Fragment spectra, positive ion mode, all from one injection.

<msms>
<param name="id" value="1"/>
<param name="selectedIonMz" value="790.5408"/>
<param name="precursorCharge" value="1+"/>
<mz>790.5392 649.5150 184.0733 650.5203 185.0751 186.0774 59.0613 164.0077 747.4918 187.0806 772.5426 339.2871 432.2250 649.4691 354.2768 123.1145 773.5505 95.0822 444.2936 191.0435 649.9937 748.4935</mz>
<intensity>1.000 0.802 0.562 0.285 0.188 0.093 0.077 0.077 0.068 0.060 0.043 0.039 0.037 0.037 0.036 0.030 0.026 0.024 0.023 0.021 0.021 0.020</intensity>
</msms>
Ion formula C45H77NO8P+; adduct and structure open. Observed at 6.7 min.

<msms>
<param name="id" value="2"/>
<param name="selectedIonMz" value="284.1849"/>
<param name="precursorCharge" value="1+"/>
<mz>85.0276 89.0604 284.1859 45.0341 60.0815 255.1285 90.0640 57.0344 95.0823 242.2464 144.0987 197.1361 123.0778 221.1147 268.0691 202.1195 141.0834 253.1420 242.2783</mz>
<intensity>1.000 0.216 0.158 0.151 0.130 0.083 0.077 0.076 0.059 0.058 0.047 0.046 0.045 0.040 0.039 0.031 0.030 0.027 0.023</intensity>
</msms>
Tentative composition C15H26NO4+. This spectrum alone may not be enough to confirm it. Observed at 6.7 min.
Peak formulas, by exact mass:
m/z 45.0341 C2H5O+
m/z 57.0344 C3H5O+
m/z 60.0815 C3H10N+
m/z 85.0276 C4H5O2+
m/z 284.1859 C15H26NO4+ (precursor)

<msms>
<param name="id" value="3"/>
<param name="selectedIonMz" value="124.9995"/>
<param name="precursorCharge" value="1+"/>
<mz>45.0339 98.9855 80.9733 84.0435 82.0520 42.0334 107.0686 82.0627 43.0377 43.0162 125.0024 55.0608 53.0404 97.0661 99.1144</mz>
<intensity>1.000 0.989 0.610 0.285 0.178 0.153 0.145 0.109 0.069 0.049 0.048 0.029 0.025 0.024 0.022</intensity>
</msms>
Tentative composition C2H6O4P+. Possibly formed in the source. Observed at 6.8 min.

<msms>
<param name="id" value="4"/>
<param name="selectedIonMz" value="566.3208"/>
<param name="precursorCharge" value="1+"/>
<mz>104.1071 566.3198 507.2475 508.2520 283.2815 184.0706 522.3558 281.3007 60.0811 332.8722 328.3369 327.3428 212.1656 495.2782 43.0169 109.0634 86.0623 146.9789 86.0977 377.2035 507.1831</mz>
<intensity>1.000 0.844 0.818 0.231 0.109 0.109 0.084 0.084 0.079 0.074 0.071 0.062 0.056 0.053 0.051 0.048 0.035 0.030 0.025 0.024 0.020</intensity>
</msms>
A weak lead: LPC 20:4, C28H50NO7P, [M+Na]+. This scan alone may not settle the call. Observed at 6.9 min.
Peak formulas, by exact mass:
m/z 43.0169 C2H3O+
m/z 60.0811 C3H10N+
m/z 104.1071 C5H14NO+
m/z 507.2475 C25H41NaO7P+ (loss of C3H9N)
m/z 566.3198 C28H50NNaO7P+ (precursor)

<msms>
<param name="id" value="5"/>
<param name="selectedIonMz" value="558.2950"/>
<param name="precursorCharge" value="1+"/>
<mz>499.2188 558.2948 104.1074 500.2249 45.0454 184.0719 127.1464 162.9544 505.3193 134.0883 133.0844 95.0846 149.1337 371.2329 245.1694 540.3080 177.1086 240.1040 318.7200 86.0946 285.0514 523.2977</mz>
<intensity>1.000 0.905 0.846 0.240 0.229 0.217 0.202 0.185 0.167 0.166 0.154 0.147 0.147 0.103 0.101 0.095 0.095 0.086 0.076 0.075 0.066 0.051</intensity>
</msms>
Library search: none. No confident formula. Small ions: 104.1074 C5H14NO+, 95.0846 C7H11+. Observed at 6.9 min.

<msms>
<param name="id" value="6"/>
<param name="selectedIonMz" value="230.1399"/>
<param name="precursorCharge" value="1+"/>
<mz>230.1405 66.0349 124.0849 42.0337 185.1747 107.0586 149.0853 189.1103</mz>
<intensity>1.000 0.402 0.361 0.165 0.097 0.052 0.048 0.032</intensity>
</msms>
Tentative composition C12H16N5+. This spectrum alone may not be enough to confirm it. Observed at 7.0 min.

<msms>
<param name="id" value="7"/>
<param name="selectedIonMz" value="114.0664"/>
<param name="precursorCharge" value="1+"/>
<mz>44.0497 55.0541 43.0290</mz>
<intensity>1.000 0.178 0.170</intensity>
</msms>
Tentative composition C4H8N3O+. This spectrum alone may not be enough to confirm it. Observed at 7.0 min.
Peak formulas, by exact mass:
m/z 44.0497 C2H6N+ (loss of C2H2N2O)
Possible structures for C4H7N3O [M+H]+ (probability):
Creatinine, CN1CC(=O)NC1=N 50%
not listed 50%

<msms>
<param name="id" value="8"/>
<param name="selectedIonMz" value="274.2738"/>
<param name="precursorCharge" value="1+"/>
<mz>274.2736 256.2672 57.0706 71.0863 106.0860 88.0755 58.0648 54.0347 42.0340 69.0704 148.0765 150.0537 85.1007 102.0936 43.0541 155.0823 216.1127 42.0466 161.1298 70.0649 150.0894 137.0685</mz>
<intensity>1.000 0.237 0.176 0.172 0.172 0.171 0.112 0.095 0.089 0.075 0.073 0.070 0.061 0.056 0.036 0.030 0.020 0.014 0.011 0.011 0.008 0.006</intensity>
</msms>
Ion formula C16H36NO2+; adduct and structure open. Observed at 7.1 min.
Peak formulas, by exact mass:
m/z 42.0340 C2H4N+
m/z 43.0541 C3H7+
m/z 54.0347 C3H4N+
m/z 57.0706 C4H9+
m/z 58.0648 C3H8N+
m/z 69.0704 C5H9+
m/z 70.0649 C4H8N+
m/z 71.0863 C5H11+
m/z 85.1007 C6H13+
m/z 88.0755 C4H10NO+
m/z 106.0860 C4H12NO2+
m/z 274.2736 C16H36NO2+ (precursor)

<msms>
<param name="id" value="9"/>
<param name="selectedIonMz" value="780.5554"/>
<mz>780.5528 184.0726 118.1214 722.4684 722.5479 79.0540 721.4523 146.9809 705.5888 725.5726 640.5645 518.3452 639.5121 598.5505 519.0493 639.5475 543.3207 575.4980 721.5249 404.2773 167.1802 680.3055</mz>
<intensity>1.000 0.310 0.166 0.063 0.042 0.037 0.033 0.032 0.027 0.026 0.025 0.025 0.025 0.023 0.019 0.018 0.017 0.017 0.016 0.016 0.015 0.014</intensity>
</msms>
Tentative composition C44H79NO8P+. Observed at 7.2 min.
Peak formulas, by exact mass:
m/z 79.0540 C6H7+
m/z 167.1802 C12H23+
m/z 184.0726 C5H15NO4P+
m/z 404.2773 C24H38NO4+
m/z 639.5121 C38H72O5P+
m/z 639.5475 C39H76O4P+
m/z 640.5645 C42H74NO3+
m/z 722.5479 C42H77NO6P+ (loss of C2H2O2)
m/z 780.5528 C44H79NO8P+ (precursor)

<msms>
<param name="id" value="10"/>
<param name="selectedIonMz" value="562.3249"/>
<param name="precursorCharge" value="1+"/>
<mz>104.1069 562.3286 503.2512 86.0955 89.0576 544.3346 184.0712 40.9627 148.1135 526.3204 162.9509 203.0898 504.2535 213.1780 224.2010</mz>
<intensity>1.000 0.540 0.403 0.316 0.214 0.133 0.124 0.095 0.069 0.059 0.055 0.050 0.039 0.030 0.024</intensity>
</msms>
Tentative composition C26H54KNO7P+. Another ion of the same compound would help confirm this. Observed at 7.3 min.
Peak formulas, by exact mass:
m/z 86.0955 C5H12N+
m/z 104.1069 C5H14NO+
m/z 503.2512 C23H45KO7P+ (loss of C3H9N)
m/z 562.3286 C26H54KNO7P+ (precursor)

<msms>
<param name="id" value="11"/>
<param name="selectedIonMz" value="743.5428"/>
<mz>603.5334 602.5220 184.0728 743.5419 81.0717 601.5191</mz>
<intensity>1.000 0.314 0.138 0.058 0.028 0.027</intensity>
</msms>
Tentative composition C43H76NaO8+. Observed at 7.3 min.
Peak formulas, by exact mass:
m/z 184.0728 C9H12O4+•
m/z 743.5419 C43H76NaO8+ (precursor)

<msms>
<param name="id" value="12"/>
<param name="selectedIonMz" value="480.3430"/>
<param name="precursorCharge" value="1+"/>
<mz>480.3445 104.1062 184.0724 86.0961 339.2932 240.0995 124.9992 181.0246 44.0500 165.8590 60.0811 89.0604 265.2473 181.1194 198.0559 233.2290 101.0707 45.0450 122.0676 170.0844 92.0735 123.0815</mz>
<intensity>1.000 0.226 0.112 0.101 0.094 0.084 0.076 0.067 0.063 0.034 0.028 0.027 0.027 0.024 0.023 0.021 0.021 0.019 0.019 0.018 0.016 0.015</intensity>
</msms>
Likely formula C24H50NO6P ([M+H]+, ion C24H51NO6P+). Observed at 7.4 min.
Peak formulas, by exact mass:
m/z 44.0500 C2H6N+
m/z 60.0811 C3H10N+
m/z 86.0961 C5H12N+
m/z 104.1062 C5H14NO+
m/z 124.9992 C2H6O4P+
m/z 184.0724 C5H15NO4P+
m/z 240.0995 C8H19NO5P+
m/z 480.3445 C24H51NO6P+ (precursor)

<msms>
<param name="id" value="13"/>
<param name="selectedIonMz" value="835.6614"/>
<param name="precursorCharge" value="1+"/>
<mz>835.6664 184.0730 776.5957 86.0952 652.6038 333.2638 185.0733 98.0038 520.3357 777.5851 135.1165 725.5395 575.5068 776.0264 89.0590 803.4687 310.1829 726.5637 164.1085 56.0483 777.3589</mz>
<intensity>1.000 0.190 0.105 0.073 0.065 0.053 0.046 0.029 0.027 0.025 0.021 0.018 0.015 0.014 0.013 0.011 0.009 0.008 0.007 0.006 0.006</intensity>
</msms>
Tentative composition C47H93N2NaO6P+. Observed at 7.4 min.
Peak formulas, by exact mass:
m/z 135.1165 C10H15+
m/z 652.6038 C44H78NO2+
m/z 776.5957 C44H84NNaO6P+ (loss of C3H9N)
m/z 777.5851 C43H83N2NaO6P+ (loss of C4H10)
m/z 835.6664 C47H93N2NaO6P+ (precursor)

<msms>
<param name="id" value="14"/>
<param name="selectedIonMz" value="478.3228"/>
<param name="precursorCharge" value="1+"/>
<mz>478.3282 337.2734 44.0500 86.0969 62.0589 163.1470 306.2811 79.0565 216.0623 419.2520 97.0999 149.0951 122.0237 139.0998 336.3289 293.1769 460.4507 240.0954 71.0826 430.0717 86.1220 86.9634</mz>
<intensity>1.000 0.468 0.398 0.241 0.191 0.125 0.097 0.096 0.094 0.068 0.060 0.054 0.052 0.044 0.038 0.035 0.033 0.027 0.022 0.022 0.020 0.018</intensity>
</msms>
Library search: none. No confident formula. Small ions: 163.1470 C12H19+, 86.0969 C5H12N+, 44.0500 C2H6N+. Observed at 7.5 min.

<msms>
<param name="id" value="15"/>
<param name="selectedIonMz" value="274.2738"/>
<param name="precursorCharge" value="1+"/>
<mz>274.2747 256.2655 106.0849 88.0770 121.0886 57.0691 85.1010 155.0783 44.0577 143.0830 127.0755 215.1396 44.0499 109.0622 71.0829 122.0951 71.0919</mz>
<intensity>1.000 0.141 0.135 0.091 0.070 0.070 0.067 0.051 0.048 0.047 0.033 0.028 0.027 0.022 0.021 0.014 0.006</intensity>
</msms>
Ion formula C16H36NO2+; adduct and structure open. Observed at 7.8 min.

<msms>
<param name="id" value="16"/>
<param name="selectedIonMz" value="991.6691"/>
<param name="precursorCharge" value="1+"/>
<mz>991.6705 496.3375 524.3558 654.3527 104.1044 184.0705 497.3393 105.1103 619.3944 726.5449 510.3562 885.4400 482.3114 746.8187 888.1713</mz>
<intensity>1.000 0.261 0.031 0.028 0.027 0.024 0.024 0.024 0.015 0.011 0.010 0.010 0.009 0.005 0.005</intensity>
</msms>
Likely the lipid LPC 16:0 (C24H50NO7P, [2M+H]+). Another ion of the same compound would help confirm this. Observed at 7.8 min.
Peak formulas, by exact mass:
m/z 619.3944 C27H60N2O11P+
m/z 991.6705 C48H101N2O14P2+ (precursor)

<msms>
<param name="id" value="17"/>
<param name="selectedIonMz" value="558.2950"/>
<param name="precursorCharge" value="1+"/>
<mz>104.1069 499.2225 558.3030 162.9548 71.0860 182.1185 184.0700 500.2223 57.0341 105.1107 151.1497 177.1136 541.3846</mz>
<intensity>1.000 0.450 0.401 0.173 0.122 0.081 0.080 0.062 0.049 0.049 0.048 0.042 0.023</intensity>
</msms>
A weak lead: LPC 18:2, C26H50NO7P, [M+K]+. Observed at 7.8 min.
Peak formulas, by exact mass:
m/z 57.0341 C3H5O+
m/z 71.0860 C5H11+
m/z 104.1069 C5H14NO+
m/z 162.9548 C2H5KO4P+
m/z 499.2225 C23H41KO7P+ (loss of C3H9N)

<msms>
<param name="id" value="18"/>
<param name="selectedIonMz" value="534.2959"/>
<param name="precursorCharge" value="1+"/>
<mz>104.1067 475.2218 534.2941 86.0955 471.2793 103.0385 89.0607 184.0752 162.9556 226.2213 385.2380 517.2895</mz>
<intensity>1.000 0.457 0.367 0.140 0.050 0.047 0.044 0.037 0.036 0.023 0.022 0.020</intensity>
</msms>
Likely the lipid LPC 16:0 (C24H50NO7P, [M+K]+). Observed at 7.8 min.
Peak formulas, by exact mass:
m/z 86.0955 C5H12N+
m/z 103.0385 C4H7O3+
m/z 104.1067 C5H14NO+
m/z 475.2218 C21H41KO7P+ (loss of C3H9N)
m/z 534.2941 C24H50KNO7P+ (precursor)

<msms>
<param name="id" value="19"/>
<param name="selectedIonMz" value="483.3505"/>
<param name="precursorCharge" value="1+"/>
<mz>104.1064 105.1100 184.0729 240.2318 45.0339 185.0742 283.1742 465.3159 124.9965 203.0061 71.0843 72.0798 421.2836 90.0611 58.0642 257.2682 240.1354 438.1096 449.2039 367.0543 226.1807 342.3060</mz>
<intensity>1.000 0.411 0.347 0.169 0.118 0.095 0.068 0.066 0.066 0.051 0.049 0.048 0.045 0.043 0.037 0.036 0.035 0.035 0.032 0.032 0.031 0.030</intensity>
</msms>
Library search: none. No confident formula. Small ions: 104.1064 C5H14NO+, 45.0339 C2H5O+. Observed at 8.0 min.

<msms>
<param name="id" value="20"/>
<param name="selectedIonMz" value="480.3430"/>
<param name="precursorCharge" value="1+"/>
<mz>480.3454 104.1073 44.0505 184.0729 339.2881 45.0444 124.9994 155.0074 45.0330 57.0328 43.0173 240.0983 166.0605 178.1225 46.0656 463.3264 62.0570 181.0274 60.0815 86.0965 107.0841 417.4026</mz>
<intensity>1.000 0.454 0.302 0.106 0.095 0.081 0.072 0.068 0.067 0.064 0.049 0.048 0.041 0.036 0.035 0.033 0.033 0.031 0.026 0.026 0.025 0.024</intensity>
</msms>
Likely the lipid LPC O-16:1 (C24H50NO6P, [M+H]+). Observed at 8.0 min.
Peak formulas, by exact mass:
m/z 43.0173 C2H3O+
m/z 45.0330 C2H5O+
m/z 46.0656 C2H8N+
m/z 57.0328 C3H5O+
m/z 60.0815 C3H10N+
m/z 86.0965 C5H12N+
m/z 104.1073 C5H14NO+
m/z 124.9994 C2H6O4P+
m/z 178.1225 C11H16NO+
m/z 184.0729 C5H15NO4P+
m/z 240.0983 C8H19NO5P+
m/z 339.2881 C21H39O3+
m/z 480.3454 C24H51NO6P+ (precursor)

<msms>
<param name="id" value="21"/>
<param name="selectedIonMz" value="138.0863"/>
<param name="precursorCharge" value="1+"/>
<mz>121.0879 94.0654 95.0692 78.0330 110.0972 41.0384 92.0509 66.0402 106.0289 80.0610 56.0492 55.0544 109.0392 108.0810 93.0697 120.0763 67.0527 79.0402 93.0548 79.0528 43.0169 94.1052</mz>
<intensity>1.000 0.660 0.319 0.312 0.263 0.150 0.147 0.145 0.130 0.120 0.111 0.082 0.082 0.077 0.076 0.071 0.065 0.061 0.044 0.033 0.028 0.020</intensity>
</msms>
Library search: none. No confident formula. Observed at 8.1 min.

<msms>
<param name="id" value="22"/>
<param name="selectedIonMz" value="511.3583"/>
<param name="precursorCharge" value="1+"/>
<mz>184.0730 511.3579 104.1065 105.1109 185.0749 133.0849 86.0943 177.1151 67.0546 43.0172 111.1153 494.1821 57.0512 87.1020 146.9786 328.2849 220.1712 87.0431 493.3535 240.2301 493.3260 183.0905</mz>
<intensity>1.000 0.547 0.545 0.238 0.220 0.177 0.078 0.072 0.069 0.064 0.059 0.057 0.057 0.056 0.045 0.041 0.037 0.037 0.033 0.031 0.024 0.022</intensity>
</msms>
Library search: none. No confident formula. Small ions: 104.1065 C5H14NO+, 67.0546 C5H7+, 43.0172 C2H3O+. Observed at 8.2 min.

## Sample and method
Species: Homo sapiens
Instrument: 6545 Q-TOF LC/MS
Dose: 10 uL injection
Study: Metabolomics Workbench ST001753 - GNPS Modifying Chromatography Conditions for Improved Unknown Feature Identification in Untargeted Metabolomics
